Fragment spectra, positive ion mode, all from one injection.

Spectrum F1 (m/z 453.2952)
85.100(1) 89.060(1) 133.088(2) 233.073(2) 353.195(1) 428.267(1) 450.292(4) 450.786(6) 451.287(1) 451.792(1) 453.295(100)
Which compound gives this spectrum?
Fragments with one fitting formula: 89.060 C4H9O2+, 85.100 C6H13+. Often a marker: 89.060 (polyethylene glycol unit); isomers are possible. Retention time: 7.2 min.

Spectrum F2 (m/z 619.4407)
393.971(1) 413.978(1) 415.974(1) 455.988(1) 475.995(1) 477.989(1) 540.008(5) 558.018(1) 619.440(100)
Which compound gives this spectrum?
Best ion formula, uncertain: C31H64NaO10+. Another ion of the same compound would help confirm this. Retention time: 7.3 min.

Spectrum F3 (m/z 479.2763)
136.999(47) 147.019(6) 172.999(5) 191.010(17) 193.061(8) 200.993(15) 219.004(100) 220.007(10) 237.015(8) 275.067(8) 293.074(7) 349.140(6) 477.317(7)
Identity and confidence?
Tentative formulas, best first: C23H44O8P+ (score 0.46, explains 86%). Retention time: 7.4 min.

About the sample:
Organism or sample type: Homo sapiens
Acquired on: maXis
Sample: method: C18 RP-UHPLC, positive, Bruker maXis Impact; material: vaginal swab; treatment: before probiotic supplement; clinical group: pregnant
Dataset: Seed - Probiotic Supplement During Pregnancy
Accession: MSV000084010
